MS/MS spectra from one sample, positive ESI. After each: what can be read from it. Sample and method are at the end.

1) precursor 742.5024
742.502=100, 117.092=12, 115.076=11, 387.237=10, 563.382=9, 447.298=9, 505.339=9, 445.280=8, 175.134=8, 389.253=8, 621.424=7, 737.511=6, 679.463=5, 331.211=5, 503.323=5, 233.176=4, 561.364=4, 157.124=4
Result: Ranked ion formulas (unconfirmed): C40H73NO9P+ 0.22. tR 9.4 min.

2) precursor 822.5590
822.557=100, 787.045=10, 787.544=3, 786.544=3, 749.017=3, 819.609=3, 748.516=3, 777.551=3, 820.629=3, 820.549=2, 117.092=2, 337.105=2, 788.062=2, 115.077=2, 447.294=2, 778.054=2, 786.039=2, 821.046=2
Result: Losses from the precursor: 2 H2O to 786.544. Low-mass fragments fit 115.077 C6H11O2+. tR 9.6 min.

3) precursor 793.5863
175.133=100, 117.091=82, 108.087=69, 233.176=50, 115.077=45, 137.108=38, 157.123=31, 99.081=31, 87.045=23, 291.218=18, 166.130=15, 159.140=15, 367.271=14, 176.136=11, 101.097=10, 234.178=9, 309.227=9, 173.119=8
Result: Low-mass fragments fit 159.140 C9H19O2+, 137.108 C8H13N2+, 87.045 C4H7O2+. tR 9.7 min.

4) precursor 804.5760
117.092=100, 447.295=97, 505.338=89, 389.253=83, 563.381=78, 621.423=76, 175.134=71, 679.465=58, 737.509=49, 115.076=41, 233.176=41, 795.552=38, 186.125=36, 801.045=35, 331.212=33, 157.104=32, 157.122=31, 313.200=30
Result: Not annotated. tR 9.7 min.

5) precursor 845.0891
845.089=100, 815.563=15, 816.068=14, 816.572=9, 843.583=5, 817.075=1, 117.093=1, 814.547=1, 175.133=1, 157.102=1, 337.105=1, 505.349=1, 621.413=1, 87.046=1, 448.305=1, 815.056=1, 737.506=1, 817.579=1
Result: Low-mass fragments fit 117.093 C6H13O2+, 87.046 C4H7O2+. tR 9.8 min.

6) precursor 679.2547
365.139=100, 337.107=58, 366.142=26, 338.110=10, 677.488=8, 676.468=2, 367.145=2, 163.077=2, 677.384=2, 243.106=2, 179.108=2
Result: Ranked ion formulas (unconfirmed): C40H39O10+ 0.14. tR 9.8 min.

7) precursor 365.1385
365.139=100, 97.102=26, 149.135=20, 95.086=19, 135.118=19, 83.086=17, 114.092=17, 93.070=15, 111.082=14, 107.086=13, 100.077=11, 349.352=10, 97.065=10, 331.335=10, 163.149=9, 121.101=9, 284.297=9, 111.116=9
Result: Low-mass fragments fit 111.116 C8H15+, 97.102 C7H13+, 95.086 C7H11+, 83.086 C6H11+. tR 9.8 min.

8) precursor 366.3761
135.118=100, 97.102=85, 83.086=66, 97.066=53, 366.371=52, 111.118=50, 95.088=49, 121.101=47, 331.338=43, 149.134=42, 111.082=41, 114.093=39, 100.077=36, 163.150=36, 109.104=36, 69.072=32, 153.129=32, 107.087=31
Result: Tentatively the lipid FA 24:1 amide (C24H47NO, [M+H]+). Estimated probability 0.53. tR 9.8 min.
Assigned peaks: 366.371 C24H48NO+ (precursor); 331.338 C24H43+ (loss of H2O + NH3); 163.150 C12H19+; 153.129 C10H17O+; 149.134 C11H17+; 135.118 C10H15+; 121.101 C9H13+; 114.093 C6H12NO+; 111.118 C8H15+; 111.082 C7H11O+; 107.087 C8H11+; 100.077 C5H10NO+; 97.102 C7H13+; 97.066 C6H9O+; 83.086 C6H11+; 69.072 C5H9+

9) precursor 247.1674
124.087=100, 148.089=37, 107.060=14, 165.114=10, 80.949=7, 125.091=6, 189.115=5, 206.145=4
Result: Best ion formula, uncertain: C12H19N6+. Estimated probability 0.74. tR 9.9 min.
Assigned peaks: 189.115 C10H13N4+ (loss of C2H6N2); 165.114 C8H13N4+ (loss of C4H6N2); 148.089 C8H10N3+ (loss of C4H9N3); 124.087 C6H10N3+; 107.060 C6H7N2+

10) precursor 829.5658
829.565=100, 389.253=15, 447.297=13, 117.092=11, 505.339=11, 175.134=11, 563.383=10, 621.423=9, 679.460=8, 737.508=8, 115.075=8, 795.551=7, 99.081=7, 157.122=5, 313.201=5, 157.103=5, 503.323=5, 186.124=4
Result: Unassigned. tR 10.0 min.

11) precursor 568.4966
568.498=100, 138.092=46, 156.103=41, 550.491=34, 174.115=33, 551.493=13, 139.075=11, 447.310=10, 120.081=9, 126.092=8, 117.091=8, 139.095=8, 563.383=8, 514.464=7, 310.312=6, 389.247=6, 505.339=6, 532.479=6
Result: Best ion formula, uncertain: C34H66NO5+. This scan alone may not settle the call. Estimated probability 0.79. tR 10.0 min.
Assigned peaks: 568.498 C34H66NO5+ (precursor); 550.491 C34H64NO4+ (loss of H2O); 532.479 C34H62NO3+ (loss of 2 H2O); 514.464 C34H60NO2+ (loss of 3 H2O); 310.312 C20H40NO+; 174.115 C8H16NO3+; 156.103 C8H14NO2+; 139.075 C8H11O2+; 138.092 C8H12NO+; 126.092 C7H12NO+; 120.081 C8H10N+; 117.091 C6H13O2+

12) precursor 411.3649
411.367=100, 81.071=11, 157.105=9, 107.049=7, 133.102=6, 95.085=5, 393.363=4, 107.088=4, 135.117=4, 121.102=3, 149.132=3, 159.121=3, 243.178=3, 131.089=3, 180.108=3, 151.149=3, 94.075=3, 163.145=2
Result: Best ion formula, uncertain: C29H47O+. This scan alone may not settle the call. Estimated probability 0.71. tR 10.1 min.
Assigned peaks: 411.367 C29H47O+ (precursor); 243.178 C17H23O+; 151.149 C11H19+; 149.132 C11H17+; 135.117 C10H15+; 133.102 C10H13+; 121.102 C9H13+; 107.088 C8H11+; 107.049 C7H7O+; 95.085 C7H11+; 81.071 C6H9+

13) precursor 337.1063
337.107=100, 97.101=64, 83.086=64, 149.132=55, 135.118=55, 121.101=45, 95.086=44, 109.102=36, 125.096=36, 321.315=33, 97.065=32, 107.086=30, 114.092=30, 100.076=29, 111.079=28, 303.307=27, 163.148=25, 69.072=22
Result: Low-mass fragments fit 97.101 C7H13+, 83.086 C6H11+, 69.072 C5H9+. Ranked ion formulas (unconfirmed): C12H21N2O7S+ 0.17. tR 10.3 min.

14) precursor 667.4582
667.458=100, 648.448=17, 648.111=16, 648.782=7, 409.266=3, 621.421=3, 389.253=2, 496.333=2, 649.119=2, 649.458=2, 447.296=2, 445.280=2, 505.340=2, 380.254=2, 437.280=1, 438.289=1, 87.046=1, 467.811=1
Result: Losses from the precursor: C2H6O to 621.421. Low-mass fragments fit 87.046 C4H7O2+. tR 10.8 min.

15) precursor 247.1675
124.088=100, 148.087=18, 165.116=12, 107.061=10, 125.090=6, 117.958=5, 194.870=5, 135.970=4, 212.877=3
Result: Best ion formula, uncertain: C12H19N6+. Estimated probability 0.74. tR 10.8 min.
Assigned peaks: 165.116 C8H13N4+ (loss of C4H6N2); 148.087 C8H10N3+ (loss of C4H9N3); 124.088 C6H10N3+; 107.061 C6H7N2+

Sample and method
MS platform: maXis
Sample: dose: high; material: swab
Title: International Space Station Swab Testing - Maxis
